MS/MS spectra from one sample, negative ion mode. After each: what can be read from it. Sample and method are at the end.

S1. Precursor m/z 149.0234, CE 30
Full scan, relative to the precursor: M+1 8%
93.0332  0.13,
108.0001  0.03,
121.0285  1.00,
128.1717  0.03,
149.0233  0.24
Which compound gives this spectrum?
Tentative composition C8H5O3-. This scan alone may not settle the call. Confidence 0.74. Elutes at 6.1 min.
Peak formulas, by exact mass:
93.0332: C6H5O- (C2O2 lost)
121.0285: C7H5O2- (CO lost)
149.0233: precursor

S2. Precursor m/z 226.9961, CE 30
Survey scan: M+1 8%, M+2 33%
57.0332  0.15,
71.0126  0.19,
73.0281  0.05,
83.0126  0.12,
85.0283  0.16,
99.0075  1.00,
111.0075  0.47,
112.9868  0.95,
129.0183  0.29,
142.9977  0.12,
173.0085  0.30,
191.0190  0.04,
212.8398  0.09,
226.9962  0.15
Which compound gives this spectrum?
Ion C6H8ClO7-, likely [M-H]- of C6H9ClO7; structure open. Confidence 0.81. Elutes at 6.1 min.
Peak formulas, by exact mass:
57.0332: C3H5O-
71.0126: C3H3O2-
73.0281: C3H5O2-
83.0126: C4H3O2-
85.0283: C4H5O2-
99.0075: C4H3O3-
111.0075: C5H3O3-
112.9868: C4HO4-
129.0183: C5H5O4- (CH3ClO3 lost)
142.9977: C5H3O5- (CH5ClO2 lost)
173.0085: C6H5O6- (H3ClO lost)
191.0190: C6H7O7- (HCl lost)
226.9962: precursor
Chance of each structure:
O=C1OC(C(O)CO)C2(O)OC12O as [M+Cl]-: 0.08
5-[(1S)-1,2-dihydroxyethyl]-4-hydroperoxyoxolane-2,3-dione, O=C1OC(C(O)CO)C(OO)C1=O as [M+Cl]-: 0.07
5-[(1S)-1,2-dihydroxyethyl]-3,3-dihydroxyoxolane-2,4-dione, O=C1OC(C(O)CO)C(=O)C1(O)O as [M+Cl]-: 0.06
O=C(O)C(O)C(O)C(Cl)C(O)C(=O)O as [M-H]- (in silico): 0.04
not listed: 0.75

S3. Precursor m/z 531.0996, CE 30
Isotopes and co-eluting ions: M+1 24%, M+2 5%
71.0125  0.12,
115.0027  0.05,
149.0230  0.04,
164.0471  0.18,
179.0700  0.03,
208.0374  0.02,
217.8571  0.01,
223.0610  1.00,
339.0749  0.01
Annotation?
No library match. Formula candidates: C22H27O11S2- (score 0.13, explains 96%). Small ions: 115.0027 C4H3O4-, 71.0125 C3H3O2-. Elutes at 6.1 min.

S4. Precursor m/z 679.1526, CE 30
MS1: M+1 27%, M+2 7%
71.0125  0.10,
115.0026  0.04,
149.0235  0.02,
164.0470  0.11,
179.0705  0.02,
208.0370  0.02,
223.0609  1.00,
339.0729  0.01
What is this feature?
Composition C30H31O18-; not identified further. Elutes at 6.1 min.

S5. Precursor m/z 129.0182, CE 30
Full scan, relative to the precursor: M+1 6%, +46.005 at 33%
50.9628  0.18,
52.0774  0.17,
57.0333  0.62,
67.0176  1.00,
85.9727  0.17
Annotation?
Composition C5H5O4-; not identified further. This scan alone may not settle the call. Confidence 0.91. Elutes at 6.1 min.
Peak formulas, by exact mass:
57.0333: C3H5O- (C2O3 lost)
67.0176: C4H3O- (CH2O3 lost)

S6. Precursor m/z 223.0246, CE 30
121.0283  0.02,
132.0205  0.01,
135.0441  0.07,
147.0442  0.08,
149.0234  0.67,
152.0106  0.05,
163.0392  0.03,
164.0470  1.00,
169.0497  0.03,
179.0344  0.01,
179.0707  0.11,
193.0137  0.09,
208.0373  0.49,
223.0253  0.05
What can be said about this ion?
Ion C10H7O6-, likely [M-H]- of C10H8O6; structure open. Much of the strong signal is not assigned to this ion. The spectrum may be mixed. Elutes at 6.1 min.

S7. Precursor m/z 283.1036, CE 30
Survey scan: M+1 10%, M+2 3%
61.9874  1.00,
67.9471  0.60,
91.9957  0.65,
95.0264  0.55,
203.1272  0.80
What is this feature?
Composition C10H19O9-; not identified further. This scan alone may not settle the call. Much of the strong signal is not assigned to this ion. Elutes at 6.1 min.

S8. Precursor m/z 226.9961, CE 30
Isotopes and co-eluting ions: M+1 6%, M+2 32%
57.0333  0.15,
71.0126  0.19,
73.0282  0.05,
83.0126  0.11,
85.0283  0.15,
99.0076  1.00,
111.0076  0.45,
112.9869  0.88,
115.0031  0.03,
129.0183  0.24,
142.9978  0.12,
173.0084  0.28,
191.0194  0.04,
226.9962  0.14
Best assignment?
Ion C6H8ClO7-, likely [M-H]- of C6H9ClO7; structure open. Confidence 0.81. Elutes at 6.2 min.
Peak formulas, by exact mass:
57.0333: C3H5O-
71.0126: C3H3O2-
73.0282: C3H5O2-
83.0126: C4H3O2-
85.0283: C4H5O2-
99.0076: C4H3O3-
111.0076: C5H3O3-
112.9869: C4HO4-
129.0183: C5H5O4- (CH3ClO3 lost)
142.9978: C5H3O5- (CH5ClO2 lost)
173.0084: C6H5O6- (H3ClO lost)
191.0194: C6H7O7- (HCl lost)
226.9962: precursor
Chance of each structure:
O=C1OC(C(O)CO)C2(O)OC12O as [M+Cl]-: 0.08
5-[(1S)-1,2-dihydroxyethyl]-4-hydroperoxyoxolane-2,3-dione, O=C1OC(C(O)CO)C(OO)C1=O as [M+Cl]-: 0.07
5-[(1S)-1,2-dihydroxyethyl]-3,3-dihydroxyoxolane-2,4-dione, O=C1OC(C(O)CO)C(=O)C1(O)O as [M+Cl]-: 0.06
O=C(O)C(O)C(O)C(Cl)C(O)C(=O)O as [M-H]- (in silico): 0.04
not listed: 0.75

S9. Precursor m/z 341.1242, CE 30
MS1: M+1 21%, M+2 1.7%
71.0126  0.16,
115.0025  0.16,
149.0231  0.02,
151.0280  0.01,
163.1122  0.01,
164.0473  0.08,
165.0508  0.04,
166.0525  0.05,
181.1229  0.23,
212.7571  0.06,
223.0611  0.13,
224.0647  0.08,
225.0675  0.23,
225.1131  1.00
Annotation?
Ion C16H21O8-, likely [M-H]- of C16H22O8; structure open. Elutes at 6.2 min.

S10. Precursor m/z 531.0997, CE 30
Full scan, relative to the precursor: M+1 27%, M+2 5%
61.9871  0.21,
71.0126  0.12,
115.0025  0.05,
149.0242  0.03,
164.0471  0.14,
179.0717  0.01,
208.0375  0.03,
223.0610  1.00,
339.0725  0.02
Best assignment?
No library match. No confident formula. Small ions: 115.0025 C4H3O4-, 71.0126 C3H3O2-. Elutes at 6.2 min.

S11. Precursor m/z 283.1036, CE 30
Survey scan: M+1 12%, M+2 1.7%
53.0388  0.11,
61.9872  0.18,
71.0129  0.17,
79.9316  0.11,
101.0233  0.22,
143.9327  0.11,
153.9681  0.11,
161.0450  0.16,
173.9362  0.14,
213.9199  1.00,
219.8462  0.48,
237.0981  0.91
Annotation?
Tentative composition C10H19O9-. Much of the strong signal is not assigned to this ion. Elutes at 6.2 min.

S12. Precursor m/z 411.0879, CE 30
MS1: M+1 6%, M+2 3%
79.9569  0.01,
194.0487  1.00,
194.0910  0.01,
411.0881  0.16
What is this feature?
Tentative composition C12H24N2NaO8S2-. Another ion of the same compound would help confirm this. Confidence 0.81. Elutes at 6.2 min.
Peak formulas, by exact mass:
194.0487: C6H12NO4S-
411.0881: precursor

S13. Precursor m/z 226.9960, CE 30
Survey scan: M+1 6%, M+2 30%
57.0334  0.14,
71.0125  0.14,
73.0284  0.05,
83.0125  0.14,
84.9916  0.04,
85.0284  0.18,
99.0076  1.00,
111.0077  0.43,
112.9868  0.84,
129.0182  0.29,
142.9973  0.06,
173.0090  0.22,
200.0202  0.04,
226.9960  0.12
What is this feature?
Ion C6H8ClO7-, likely [M-H]- of C6H9ClO7; structure open. Confidence 0.81. Elutes at 6.2 min.
Peak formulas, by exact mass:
57.0334: C3H5O-
71.0125: C3H3O2-
73.0284: C3H5O2-
83.0125: C4H3O2-
85.0284: C4H5O2-
99.0076: C4H3O3-
111.0077: C5H3O3-
112.9868: C4HO4-
129.0182: C5H5O4- (CH3ClO3 lost)
142.9973: C5H3O5- (CH5ClO2 lost)
226.9960: precursor
Chance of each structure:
O=C1OC(C(O)CO)C2(O)OC12O as [M+Cl]-: 0.08
5-[(1S)-1,2-dihydroxyethyl]-4-hydroperoxyoxolane-2,3-dione, O=C1OC(C(O)CO)C(OO)C1=O as [M+Cl]-: 0.07
5-[(1S)-1,2-dihydroxyethyl]-3,3-dihydroxyoxolane-2,4-dione, O=C1OC(C(O)CO)C(=O)C1(O)O as [M+Cl]-: 0.06
O=C(O)C(O)C(O)C(Cl)C(O)C(=O)O as [M-H]- (in silico): 0.04
not listed: 0.75

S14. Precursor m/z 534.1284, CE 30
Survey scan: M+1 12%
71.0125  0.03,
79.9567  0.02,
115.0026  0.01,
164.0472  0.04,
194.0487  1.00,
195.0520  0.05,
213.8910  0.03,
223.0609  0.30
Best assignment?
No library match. Formula candidates: C21H28NO13S- (score 0.35, explains 93%). Elutes at 6.3 min.

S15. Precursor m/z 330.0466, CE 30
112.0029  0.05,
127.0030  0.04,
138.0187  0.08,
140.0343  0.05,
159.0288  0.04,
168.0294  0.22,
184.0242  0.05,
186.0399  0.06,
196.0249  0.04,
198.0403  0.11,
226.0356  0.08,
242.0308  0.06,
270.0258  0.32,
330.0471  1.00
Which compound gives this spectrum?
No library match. No confident formula. Small ions: 140.0343 C6H6NO3-, 127.0030 C5H3O4-, 112.0029 C4H2NO3-. Elutes at 6.3 min.

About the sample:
Sample origin: Arabidopsis thaliana
MS platform: Thermo Q Exactive HF hybrid Orbitrap
Method: HILIC amide, negative mode
Material: plant tissue
Dataset: Arabidopsis Nit1 knockout metabolomics
Repository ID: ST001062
